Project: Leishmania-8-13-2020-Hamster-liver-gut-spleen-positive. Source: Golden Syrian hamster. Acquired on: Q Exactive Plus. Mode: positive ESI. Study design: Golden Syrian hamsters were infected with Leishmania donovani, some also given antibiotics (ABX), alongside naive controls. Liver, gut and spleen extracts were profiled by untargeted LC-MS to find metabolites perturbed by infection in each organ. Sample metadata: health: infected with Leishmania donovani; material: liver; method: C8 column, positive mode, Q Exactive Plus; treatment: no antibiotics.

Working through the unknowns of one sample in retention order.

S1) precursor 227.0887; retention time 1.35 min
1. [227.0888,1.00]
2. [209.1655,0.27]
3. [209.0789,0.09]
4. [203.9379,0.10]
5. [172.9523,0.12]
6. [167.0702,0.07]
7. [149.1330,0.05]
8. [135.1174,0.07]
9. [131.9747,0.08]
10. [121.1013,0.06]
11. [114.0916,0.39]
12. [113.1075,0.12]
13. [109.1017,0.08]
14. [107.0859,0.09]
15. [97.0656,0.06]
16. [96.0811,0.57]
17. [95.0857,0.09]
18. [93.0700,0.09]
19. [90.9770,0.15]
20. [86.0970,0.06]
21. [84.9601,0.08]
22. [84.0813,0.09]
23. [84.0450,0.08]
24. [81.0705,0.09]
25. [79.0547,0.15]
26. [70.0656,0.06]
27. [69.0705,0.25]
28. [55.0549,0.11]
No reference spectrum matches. No formula scored well. Neutral losses: H2O to 209.0789. Fragments with one fitting formula: 97.0656 C6H9O+, 95.0857 C7H11+, 81.0705 C6H9+, 69.0705 C5H9+, 55.0549 C4H7+.

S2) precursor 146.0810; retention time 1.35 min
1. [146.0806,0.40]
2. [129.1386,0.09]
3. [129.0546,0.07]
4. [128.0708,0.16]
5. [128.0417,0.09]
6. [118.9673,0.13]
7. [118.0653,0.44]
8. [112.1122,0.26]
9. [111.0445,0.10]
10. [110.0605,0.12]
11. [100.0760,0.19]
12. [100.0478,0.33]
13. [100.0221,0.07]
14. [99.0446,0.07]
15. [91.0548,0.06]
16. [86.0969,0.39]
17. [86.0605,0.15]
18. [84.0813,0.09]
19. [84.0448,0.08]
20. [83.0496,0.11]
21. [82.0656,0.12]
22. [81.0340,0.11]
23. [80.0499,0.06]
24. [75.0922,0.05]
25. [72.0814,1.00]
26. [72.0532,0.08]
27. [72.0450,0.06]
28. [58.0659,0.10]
Ion formula probably C6H12NO3+.
Peak assignments: 58.0659 = C3H8N+ loss of C3H4O3 | 72.0450 = C3H6NO+ loss of C3H6O2 | 72.0814 = C4H10N+ loss of C2H2O3 | 80.0499 = C5H6N+ loss of CH6O3 | 81.0340 = C5H5O+ loss of CH7NO2 | 82.0656 = C5H8N+ loss of CH2O2 + H2O | 83.0496 = C5H7O+ loss of CH5NO2 | 84.0448 = C4H6NO+ loss of C2H6O2 | 84.0813 = C5H10N+ loss of CH2O3 | 86.0605 = C4H8NO+ loss of C2H4O2 | 99.0446 = C5H7O2+ loss of CH5NO | 100.0760 = C5H10NO+ loss of CH2O2 | 110.0605 = C6H8NO+ loss of 2 H2O | 111.0445 = C6H7O2+ loss of H2O + NH3 | 128.0708 = C6H10NO2+ loss of H2O | 129.0546 = C6H9O3+ loss of NH3 | 146.0806 = precursor

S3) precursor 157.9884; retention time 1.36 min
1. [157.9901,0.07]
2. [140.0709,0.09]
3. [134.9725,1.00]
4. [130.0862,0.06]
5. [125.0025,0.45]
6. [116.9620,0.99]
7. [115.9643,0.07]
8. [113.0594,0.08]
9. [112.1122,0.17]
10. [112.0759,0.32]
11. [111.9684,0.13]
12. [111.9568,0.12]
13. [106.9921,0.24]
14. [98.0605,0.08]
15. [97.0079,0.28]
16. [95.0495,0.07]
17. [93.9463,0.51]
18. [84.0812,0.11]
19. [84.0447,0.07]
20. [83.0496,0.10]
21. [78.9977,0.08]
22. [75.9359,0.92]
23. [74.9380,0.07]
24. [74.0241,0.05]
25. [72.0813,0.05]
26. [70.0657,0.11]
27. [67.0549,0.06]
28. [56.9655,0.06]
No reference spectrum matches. No formula scored well.

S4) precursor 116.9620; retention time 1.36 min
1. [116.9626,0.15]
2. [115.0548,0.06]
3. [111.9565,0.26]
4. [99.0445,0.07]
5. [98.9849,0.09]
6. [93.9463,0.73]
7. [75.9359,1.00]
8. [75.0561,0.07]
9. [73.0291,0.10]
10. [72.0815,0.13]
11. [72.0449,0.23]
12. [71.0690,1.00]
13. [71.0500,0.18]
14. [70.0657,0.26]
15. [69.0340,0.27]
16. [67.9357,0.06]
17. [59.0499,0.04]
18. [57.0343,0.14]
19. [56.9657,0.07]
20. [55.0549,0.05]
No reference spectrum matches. No formula scored well.

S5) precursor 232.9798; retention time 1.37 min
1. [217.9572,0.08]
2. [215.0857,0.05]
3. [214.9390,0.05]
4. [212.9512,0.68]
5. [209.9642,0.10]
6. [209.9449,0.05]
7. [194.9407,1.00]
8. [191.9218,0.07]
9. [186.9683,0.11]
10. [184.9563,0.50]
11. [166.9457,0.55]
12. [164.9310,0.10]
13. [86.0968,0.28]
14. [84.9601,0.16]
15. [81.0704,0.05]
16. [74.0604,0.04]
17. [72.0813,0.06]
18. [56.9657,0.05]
Likely inorganic or metal-containing ion.

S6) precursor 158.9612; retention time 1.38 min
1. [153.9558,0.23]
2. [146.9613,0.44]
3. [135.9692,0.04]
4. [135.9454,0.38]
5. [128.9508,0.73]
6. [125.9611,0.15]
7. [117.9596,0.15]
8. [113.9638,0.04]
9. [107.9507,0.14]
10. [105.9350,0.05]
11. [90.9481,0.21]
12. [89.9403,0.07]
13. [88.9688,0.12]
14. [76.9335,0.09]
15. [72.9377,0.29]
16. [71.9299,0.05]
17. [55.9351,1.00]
Likely inorganic or metal-containing ion.

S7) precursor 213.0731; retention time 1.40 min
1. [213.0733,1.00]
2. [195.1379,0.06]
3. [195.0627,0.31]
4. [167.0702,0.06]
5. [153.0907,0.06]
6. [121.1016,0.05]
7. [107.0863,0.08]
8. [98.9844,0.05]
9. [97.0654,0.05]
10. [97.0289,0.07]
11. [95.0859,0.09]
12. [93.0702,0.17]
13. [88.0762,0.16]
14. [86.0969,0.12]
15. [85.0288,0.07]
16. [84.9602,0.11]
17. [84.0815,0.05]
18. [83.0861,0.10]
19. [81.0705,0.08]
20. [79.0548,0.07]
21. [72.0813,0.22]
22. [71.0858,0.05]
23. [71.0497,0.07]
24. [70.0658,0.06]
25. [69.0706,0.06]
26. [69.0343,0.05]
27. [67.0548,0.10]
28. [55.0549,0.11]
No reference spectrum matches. No formula scored well. Neutral losses: H2O to 195.0627. Fragments with one fitting formula: 97.0654 C6H9O+, 85.0288 C4H5O2+, 83.0861 C6H11+, 81.0705 C6H9+, 71.0858 C5H11+, 71.0497 C4H7O+, 69.0706 C5H9+, 69.0343 C4H5O+, 67.0548 C5H7+, 55.0549 C4H7+.

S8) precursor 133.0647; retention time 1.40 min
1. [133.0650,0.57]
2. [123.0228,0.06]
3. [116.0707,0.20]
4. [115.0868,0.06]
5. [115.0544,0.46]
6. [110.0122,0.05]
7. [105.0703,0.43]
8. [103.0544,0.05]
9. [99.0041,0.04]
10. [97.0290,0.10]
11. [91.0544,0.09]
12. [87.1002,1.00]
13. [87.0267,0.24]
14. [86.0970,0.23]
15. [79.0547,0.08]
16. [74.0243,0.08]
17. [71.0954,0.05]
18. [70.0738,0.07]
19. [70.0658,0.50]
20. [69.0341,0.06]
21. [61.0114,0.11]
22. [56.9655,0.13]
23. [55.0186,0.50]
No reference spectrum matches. No formula scored well. Neutral losses: H2O to 115.0544, CO to 105.0703, C6H6 to 55.0186. Fragments with one fitting formula: 115.0544 C9H7+, 105.0703 C8H9+, 103.0544 C8H7+, 91.0544 C7H7+, 86.0970 C5H12N+, 79.0547 C6H7+, 70.0658 C4H8N+, 69.0341 C4H5O+, 55.0186 C3H3O+. Commonly read as 86.0970 (leucine or isoleucine immonium), 70.0658 (proline immonium), though other structures fit.

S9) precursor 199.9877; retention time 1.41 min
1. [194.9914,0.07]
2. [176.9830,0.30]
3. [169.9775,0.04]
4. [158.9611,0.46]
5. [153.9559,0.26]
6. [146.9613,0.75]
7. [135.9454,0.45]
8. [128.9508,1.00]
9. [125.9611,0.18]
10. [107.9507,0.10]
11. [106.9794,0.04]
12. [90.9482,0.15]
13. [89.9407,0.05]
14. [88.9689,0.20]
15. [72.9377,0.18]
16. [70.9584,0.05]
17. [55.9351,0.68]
Likely inorganic or metal-containing ion.

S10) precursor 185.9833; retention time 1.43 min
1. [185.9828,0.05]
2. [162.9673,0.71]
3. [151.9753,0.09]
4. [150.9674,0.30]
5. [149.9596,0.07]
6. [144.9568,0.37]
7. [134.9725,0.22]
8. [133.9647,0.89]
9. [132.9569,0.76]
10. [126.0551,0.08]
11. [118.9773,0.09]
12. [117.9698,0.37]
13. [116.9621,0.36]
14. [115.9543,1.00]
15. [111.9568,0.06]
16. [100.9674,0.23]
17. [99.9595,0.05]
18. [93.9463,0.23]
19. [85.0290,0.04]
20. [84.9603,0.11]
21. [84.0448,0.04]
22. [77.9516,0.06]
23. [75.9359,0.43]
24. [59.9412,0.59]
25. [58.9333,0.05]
Likely inorganic or metal-containing ion.

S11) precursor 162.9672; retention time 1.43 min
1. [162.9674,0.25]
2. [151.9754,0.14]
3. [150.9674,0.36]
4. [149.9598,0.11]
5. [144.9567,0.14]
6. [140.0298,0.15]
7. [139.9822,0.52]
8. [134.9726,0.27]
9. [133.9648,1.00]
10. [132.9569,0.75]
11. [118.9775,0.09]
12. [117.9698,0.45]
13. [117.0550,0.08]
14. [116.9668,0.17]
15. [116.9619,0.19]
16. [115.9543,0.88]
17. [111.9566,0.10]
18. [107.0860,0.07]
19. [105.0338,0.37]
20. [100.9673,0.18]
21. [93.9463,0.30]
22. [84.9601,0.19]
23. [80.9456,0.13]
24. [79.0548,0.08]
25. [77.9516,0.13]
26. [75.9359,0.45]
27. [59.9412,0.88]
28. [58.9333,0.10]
Likely inorganic or metal-containing ion.

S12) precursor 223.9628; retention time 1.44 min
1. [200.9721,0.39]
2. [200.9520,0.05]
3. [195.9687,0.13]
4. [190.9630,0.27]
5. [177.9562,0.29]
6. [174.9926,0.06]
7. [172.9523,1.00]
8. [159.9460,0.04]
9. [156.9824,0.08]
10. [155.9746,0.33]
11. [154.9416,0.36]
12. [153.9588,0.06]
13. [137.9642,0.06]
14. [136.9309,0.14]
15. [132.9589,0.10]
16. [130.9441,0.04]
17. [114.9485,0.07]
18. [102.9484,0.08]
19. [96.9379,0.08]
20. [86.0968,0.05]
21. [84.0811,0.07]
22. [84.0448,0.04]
Likely inorganic or metal-containing ion.

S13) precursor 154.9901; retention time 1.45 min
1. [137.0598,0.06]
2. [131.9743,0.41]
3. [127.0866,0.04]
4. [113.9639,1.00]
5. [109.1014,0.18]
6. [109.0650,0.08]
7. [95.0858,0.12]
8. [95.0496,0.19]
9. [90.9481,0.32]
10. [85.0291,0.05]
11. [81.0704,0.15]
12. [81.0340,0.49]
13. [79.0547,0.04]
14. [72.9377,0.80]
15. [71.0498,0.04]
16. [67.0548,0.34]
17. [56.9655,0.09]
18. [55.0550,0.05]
Reads as iron adduct ion (FeC4H7N2O+).

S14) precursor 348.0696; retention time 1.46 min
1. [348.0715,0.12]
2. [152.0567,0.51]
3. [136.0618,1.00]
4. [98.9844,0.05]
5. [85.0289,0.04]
[M+H]+ of C10H14N5O7P; probably 3'-AMP, Nc1ncnc2c1ncn2C1OC(CO)C(OP(=O)(O)O)C1O or a near isomer.
Peak assignments: 85.0289 = C4H5O2+ | 98.9844 = H4O4P+ | 136.0618 = C5H6N5+ | 348.0715 = precursor
Possible structures for C10H14N5O7P [M+H]+ (probability): 3'-AMP, Nc1ncnc2c1ncn2C1OC(CO)C(OP(=O)(O)O)C1O, p=0.44 | 2'-Adenylic acid, Nc1ncnc2c1ncn2C1OC(CO)C(O)C1OP(=O)(O)O, p=0.14 | adenosine 5'-monophosphate, Nc1ncnc2c1ncn2C1OC(COP(=O)(O)O)C(O)C1O, p=0.05 | none of these, p=0.37

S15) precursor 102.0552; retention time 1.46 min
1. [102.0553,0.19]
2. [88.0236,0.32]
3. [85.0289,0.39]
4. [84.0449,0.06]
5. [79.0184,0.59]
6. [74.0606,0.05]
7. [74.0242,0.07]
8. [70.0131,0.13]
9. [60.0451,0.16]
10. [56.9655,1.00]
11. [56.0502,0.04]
Ion formula probably C4H8NO2+. Much of the strong signal is not assigned to this ion.

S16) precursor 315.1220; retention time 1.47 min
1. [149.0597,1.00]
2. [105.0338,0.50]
Likely Diethylene glycol dibenzoate, O=C(OCCOCCOC(=O)c1ccccc1)c1ccccc1 (C18H18O5, [M+H]+).
Peak assignments: 105.0338 = C7H5O+ benzoyl | 149.0597 = C9H9O2+
Possible structures for C18H18O5 [M+H]+ (probability): Diethylene glycol dibenzoate, O=C(OCCOCCOC(=O)c1ccccc1)c1ccccc1, p=0.86 | none of these, p=0.14

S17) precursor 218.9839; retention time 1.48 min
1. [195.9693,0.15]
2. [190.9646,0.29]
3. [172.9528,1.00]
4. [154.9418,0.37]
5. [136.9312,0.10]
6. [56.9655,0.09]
Likely inorganic or metal-containing ion.

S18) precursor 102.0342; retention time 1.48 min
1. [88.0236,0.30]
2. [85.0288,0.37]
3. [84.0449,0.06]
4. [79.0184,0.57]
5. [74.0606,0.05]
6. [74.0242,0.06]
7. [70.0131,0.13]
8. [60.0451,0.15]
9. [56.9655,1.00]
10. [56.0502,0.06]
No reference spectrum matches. No formula scored well.

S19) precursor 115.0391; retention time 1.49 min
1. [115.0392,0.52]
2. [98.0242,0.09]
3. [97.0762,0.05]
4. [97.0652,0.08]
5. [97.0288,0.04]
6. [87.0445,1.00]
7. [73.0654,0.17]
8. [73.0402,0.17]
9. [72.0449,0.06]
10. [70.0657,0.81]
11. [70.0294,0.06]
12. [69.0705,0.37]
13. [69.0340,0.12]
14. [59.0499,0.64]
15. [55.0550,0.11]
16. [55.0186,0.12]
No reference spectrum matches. No formula scored well. Neutral losses: CO to 87.0445, CH2O2 to 69.0340, C2H4O2 to 55.0186. Fragments with one fitting formula: 87.0445 C4H7O2+, 73.0402 C2H5N2O+, 70.0294 C3H4NO+, 69.0340 C4H5O+, 59.0499 C3H7O+, 55.0550 C4H7+, 55.0186 C3H3O+.
